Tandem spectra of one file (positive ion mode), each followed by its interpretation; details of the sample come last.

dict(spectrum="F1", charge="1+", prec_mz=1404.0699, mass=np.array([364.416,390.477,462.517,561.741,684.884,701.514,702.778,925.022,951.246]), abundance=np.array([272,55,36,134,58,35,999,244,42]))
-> The ion is C78H153N2O14P2+. Another ion of the same compound would help confirm this. Some main peaks are unassigned, so the spectrum may be mixed. RT 58.3 min.

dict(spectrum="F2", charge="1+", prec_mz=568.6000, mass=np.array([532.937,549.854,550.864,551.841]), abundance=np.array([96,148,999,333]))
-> Best ion formula, uncertain: C37H78NO2+. A better scan would help confirm this. RT 58.3 min.

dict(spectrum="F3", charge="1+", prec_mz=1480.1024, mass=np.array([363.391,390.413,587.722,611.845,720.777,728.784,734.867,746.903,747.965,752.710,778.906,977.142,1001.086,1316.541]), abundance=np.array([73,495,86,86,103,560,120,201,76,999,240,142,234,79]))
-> Best ion formula, uncertain: C84H157N2O14P2+. Another ion of the same compound would help confirm this. Some main peaks are unassigned, so the spectrum may be mixed. RT 58.5 min.

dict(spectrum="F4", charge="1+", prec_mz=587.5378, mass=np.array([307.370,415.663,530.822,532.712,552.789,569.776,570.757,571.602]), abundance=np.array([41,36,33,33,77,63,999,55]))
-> Best ion formula, uncertain: C39H71O3+. A better scan would help confirm this. Some main peaks are unassigned, so the spectrum may be mixed. RT 58.6 min.

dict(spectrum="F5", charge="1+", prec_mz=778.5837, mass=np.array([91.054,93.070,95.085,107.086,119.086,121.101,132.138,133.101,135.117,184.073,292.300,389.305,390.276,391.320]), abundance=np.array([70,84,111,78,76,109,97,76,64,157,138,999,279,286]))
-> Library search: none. No confident formula. Small ions: 135.117 C10H15+, 133.101 C10H13+, 132.138 C7H18NO+, 121.101 C9H13+, 119.086 C9H11+, 107.086 C8H11+, 95.085 C7H11+, 93.070 C7H9+, 91.054 C7H7+. RT 58.6 min.

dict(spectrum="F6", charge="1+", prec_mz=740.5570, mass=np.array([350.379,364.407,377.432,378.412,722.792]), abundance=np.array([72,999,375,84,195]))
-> A weak lead: PC 34:2, C42H80NO8P, [M+H-H2O]+. RT 58.7 min.
Peak formulas, by exact mass: 350.379: C24H48N+; 378.412: C26H52N+

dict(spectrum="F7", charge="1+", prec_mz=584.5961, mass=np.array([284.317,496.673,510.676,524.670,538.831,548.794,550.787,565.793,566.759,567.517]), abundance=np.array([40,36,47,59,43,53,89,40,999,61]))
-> Best ion formula, uncertain: C37H78NO3+. A better scan would help confirm this. Some main peaks are unassigned, so the spectrum may be mixed. RT 58.7 min.

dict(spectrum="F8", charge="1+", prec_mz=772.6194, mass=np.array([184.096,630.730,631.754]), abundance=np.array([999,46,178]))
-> A weak lead: PC 36:0, C44H88NO8P, [M+H-H2O]+. RT 58.8 min.
Peak formulas, by exact mass: 184.096: C9H14NO3+

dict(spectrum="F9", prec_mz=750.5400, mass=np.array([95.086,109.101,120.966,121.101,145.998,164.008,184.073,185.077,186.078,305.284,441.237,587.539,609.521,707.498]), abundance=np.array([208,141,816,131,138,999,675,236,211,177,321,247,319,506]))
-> Best ion formula, uncertain: C41H78NNaO7P+. A better scan would help confirm this. RT 58.8 min.
Peak formulas, by exact mass: 95.086: C7H11+; 109.101: C8H13+; 121.101: C9H13+; 145.998: C2H6NNaO3P+; 164.008: C2H8NNaO4P+; 305.284: C21H37O+; 609.521: C39H70NaO3+ loss of C2H8NO4P; 707.498: C39H73NaO7P+ loss of C2H5N

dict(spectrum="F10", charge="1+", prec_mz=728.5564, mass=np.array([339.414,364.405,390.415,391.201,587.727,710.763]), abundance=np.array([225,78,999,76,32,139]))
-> Best ion formula, uncertain: C41H79NO7P+. A better scan would help confirm this. Some main peaks are unassigned, so the spectrum may be mixed. RT 58.9 min.

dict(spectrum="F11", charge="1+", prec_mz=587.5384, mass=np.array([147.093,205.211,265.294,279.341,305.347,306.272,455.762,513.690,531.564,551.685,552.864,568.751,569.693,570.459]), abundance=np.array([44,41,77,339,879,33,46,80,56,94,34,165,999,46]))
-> Best ion formula, uncertain: C39H71O3+. A better scan would help confirm this. Some main peaks are unassigned, so the spectrum may be mixed. RT 59.0 min.

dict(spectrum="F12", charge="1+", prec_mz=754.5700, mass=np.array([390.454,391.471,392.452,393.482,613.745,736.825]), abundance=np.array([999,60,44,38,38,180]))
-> The ion is C43H81NO7P+. A better scan would help confirm this. Some main peaks are unassigned, so the spectrum may be mixed. RT 59.1 min.

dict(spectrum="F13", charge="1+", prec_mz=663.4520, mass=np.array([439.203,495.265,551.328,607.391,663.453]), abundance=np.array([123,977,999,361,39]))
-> Likely Tris(2,4-di-tert-butylphenyl)phosphate, CC(C)(C)c1ccc(OP(=O)(Oc2ccc(C(C)(C)C)cc2C(C)(C)C)Oc2ccc(C(C)(C)C)cc2C(C)(C)C)c(C(C)(C)C)c1 (C42H63O4P, [M+H]+). Likely class: Organic phosphoric acids and derivatives. RT 59.2 min.
Peak formulas, by exact mass: 439.203: C26H32O4P+; 495.265: C30H40O4P+ loss of C12H24; 551.328: C34H48O4P+ loss of C8H16; 607.391: C38H56O4P+ loss of C4H8; 663.453: C42H64O4P+ (precursor)
Chance of each structure for C42H63O4P [M+H]+: Tris(2,4-di-tert-butylphenyl)phosphate, CC(C)(C)c1ccc(OP(=O)(Oc2ccc(C(C)(C)C)cc2C(C)(C)C)Oc2ccc(C(C)(C)C)cc2C(C)(C)C)c(C(C)(C)C)c1 (80%); tris(3,5-ditert-butylphenyl) phosphate, CC(C)(C)c1cc(OP(=O)(Oc2cc(C(C)(C)C)cc(C(C)(C)C)c2)Oc2cc(C(C)(C)C)cc(C(C)(C)C)c2)cc(C(C)(C)C)c1 (4%); none of these (16%)

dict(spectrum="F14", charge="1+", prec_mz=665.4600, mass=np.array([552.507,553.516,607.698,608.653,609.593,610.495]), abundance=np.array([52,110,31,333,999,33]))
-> Best ion formula, uncertain: C42H64O4P+. What was isolated is the M+2 isotope of that ion. RT 59.3 min.

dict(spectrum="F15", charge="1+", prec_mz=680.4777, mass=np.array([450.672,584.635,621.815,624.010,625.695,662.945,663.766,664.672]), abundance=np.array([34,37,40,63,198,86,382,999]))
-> Best ion formula, uncertain: C42H67NO4P+. Another ion of the same compound would help confirm this. Some main peaks are unassigned, so the spectrum may be mixed. RT 59.3 min.

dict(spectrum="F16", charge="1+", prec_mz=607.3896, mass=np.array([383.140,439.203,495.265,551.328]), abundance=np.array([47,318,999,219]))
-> C38H56O4P+; most likely C38H55O4P as [M+H]+. No structure assigned. Likely class: Organic phosphoric acids and derivatives. RT 59.4 min.
Peak formulas, by exact mass: 383.140: C22H24O4P+; 439.203: C26H32O4P+ loss of C12H24; 495.265: C30H40O4P+ loss of C8H16; 551.328: C34H48O4P+ loss of C4H8
Chance of each structure for C38H55O4P [M+H]+: CC(C)(C)c1ccc(OP(=O)(Oc2ccc(C(C)(C)C)cc2C(C)(C)C)Oc2ccc(C(C)(C)C)cc2C(C)(C)C)cc1 (in silico) (16%); (2-tert-butylphenyl) bis(2,4-ditert-butylphenyl) phosphate, CC(C)(C)c1ccc(OP(=O)(Oc2ccccc2C(C)(C)C)Oc2ccc(C(C)(C)C)cc2C(C)(C)C)c(C(C)(C)C)c1 (4%); none of these (80%)

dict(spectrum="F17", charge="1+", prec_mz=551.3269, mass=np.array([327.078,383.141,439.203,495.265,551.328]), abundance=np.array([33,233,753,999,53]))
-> C34H48O4P+; most likely C34H47O4P as [M+H]+. No structure assigned. RT 59.4 min.
Peak formulas, by exact mass: 383.141: C22H24O4P+ loss of C12H24; 439.203: C26H32O4P+ loss of C8H16; 495.265: C30H40O4P+ loss of C4H8; 551.328: C34H48O4P+ (precursor)
Chance of each structure for C34H47O4P [M+H]+: bis(2,4-ditert-butylphenyl) phenyl phosphate, CC(C)(C)c1ccc(OP(=O)(Oc2ccccc2)Oc2ccc(C(C)(C)C)cc2C(C)(C)C)c(C(C)(C)C)c1 (28%); CC(C)(C)c1ccc(OP(=O)(Oc2ccc(C(C)(C)C)cc2)Oc2ccc(C(C)(C)C)cc2C(C)(C)C)cc1 (in silico) (3%); none of these (69%)

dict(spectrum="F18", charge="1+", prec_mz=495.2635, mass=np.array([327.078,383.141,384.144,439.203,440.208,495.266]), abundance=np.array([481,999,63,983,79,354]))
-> Tentatively tris(4-tert-butylphenyl) phosphate, CC(C)(C)c1ccc(OP(=O)(Oc2ccc(C(C)(C)C)cc2)Oc2ccc(C(C)(C)C)cc2)cc1 (C30H39O4P, [M+H]+). Likely class: Organic phosphoric acids and derivatives. RT 59.4 min.
Peak formulas, by exact mass: 327.078: C18H16O4P+ loss of C12H24; 383.141: C22H24O4P+ loss of C8H16; 439.203: C26H32O4P+ loss of C4H8; 495.266: C30H40O4P+ (precursor)
Chance of each structure for C30H39O4P [M+H]+: tris(4-tert-butylphenyl) phosphate, CC(C)(C)c1ccc(OP(=O)(Oc2ccc(C(C)(C)C)cc2)Oc2ccc(C(C)(C)C)cc2)cc1 (54%); Tris(tert-butylphenyl) phosphate, CC(C)(C)c1ccccc1OP(=O)(Oc1ccccc1C(C)(C)C)Oc1ccccc1C(C)(C)C (9%); tris[4-(2-methylpropyl)phenyl] phosphate, CC(C)Cc1ccc(OP(=O)(Oc2ccc(CC(C)C)cc2)Oc2ccc(CC(C)C)cc2)cc1 (6%); none of these (31%)

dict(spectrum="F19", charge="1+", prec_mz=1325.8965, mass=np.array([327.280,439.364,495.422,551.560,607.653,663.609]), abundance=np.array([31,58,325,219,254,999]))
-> Best ion formula, uncertain: C84H127O8P2+. Another ion of the same compound would help confirm this. Some main peaks are unassigned, so the spectrum may be mixed. RT 59.4 min.

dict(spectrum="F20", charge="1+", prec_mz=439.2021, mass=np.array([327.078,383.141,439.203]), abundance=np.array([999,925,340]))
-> C26H32O4P+; most likely C26H31O4P as [M+H]+. No structure assigned. RT 59.5 min.
Peak formulas, by exact mass: 327.078: C18H16O4P+ loss of C8H16; 383.141: C22H24O4P+ loss of C4H8; 439.203: C26H32O4P+ (precursor)
Chance of each structure for C26H31O4P [M+H]+: bis(4-tert-butylphenyl) phenyl phosphate, CC(C)(C)c1ccc(OP(=O)(Oc2ccccc2)Oc2ccc(C(C)(C)C)cc2)cc1 (30%); bis(2-tert-butylphenyl) phenyl phosphate, CC(C)(C)c1ccccc1OP(=O)(Oc1ccccc1)Oc1ccccc1C(C)(C)C (12%); (2,4-ditert-butylphenyl) diphenyl phosphate, CC(C)(C)c1ccc(OP(=O)(Oc2ccccc2)Oc2ccccc2)c(C(C)(C)C)c1 (3%); none of these (55%)

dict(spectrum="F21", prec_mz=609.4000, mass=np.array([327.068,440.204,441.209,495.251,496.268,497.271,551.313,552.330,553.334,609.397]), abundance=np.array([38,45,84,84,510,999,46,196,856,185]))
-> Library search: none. Ranked ion formulas (unconfirmed): C34H57O9+ (score 0.26, explains 76%). RT 59.5 min.

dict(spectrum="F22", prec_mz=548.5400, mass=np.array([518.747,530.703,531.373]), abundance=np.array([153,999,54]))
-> The ion is C36H70NO2+. A better scan would help confirm this. Some main peaks are unassigned, so the spectrum may be mixed. RT 59.7 min.

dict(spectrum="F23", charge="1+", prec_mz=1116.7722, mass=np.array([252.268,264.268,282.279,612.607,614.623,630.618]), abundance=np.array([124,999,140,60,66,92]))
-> [M+H-H2O]+ of C60H111NO18; a weak lead is iGb3Cer d18:1/24:1, CCCCCCCCC=CCCCCCCCCCCCCCC(=O)NC(COC1OC(CO)C(OC2OC(CO)C(O)C(OC3OC(CO)C(O)C(O)C3O)C2O)C(O)C1O)C(O)C=CCCCCCCCCCCCCC or something close to it. Likely class: Sphingolipids. RT 59.9 min.
Peak formulas, by exact mass: 252.268: C17H34N+; 264.268: C18H34N+; 282.279: C18H36NO+; 614.623: C42H80NO+; 630.618: C42H80NO2+

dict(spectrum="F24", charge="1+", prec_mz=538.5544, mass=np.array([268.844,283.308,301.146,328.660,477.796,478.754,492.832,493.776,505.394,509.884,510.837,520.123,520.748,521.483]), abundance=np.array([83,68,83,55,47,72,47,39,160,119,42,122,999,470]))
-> The ion is C35H72NO2+. A better scan would help confirm this. RT 59.9 min.

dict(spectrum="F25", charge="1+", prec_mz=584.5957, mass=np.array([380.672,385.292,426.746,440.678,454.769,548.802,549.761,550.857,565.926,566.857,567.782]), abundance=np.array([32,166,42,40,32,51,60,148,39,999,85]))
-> Best ion formula, uncertain: C37H78NO3+. A better scan would help confirm this. Some main peaks are unassigned, so the spectrum may be mixed. RT 59.9 min.

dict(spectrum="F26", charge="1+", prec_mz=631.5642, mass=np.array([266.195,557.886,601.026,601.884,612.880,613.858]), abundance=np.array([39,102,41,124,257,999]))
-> The ion is C41H75O4+. A better scan would help confirm this. Some main peaks are unassigned, so the spectrum may be mixed. RT 59.9 min.

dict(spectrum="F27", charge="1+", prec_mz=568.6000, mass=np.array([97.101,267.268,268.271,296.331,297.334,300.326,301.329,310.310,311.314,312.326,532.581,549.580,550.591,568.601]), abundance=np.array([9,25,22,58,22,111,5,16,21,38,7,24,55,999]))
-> C37H78NO2+; most likely C37H77NO2 as [M+H]+. No structure assigned. A better scan would help confirm this. RT 60.0 min.
Peak formulas, by exact mass: 97.101: C7H13+; 267.268: C18H35O+; 296.331: C20H42N+; 300.326: C19H42NO+; 310.310: C20H40NO+; 312.326: C20H42NO+; 532.581: C37H74N+ loss of 2 H2O; 550.591: C37H76NO+ loss of H2O; 568.601: C37H78NO2+ (precursor)

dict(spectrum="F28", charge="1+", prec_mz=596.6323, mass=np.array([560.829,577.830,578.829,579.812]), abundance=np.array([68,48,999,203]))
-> Best ion formula, uncertain: C39H82NO2+. A better scan would help confirm this. RT 60.1 min.

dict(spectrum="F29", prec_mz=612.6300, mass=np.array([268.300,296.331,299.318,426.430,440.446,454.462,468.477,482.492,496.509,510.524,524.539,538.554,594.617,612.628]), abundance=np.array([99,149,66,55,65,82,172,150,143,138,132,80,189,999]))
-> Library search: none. Ranked ion formulas (unconfirmed): C39H82NO3+ (score 0.78, explains 97%). If right, neutral C39H81NO3, [M+H]+. If C39H82NO3+: assigned ions: 594.617 C39H80NO2+, 538.554 C35H72NO2+, 524.539 C34H70NO2+, 510.524 C33H68NO2+, 496.509 C32H66NO2+, 482.492 C31H64NO2+, 468.477 C30H62NO2+, 454.462 C29H60NO2+, 440.446 C28H58NO2+, 426.430 C27H56NO2+, 296.331 C20H42N+, 268.300 C18H38N+. RT 60.1 min.

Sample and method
Source: Homo sapiens
Mass spectrometer: LTQ Orbitrap Velos
Preparation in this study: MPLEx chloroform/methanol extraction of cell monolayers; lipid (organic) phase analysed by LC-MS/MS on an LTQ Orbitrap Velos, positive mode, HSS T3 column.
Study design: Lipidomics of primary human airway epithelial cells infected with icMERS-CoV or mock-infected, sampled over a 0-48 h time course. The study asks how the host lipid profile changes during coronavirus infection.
Run details: time: 24 h; treatment: mock infection; method: lipidomics LC-MS/MS positive mode, HSS T3 column, LTQ Orbitrap Velos; material: primary human airway epithelial cells
Title: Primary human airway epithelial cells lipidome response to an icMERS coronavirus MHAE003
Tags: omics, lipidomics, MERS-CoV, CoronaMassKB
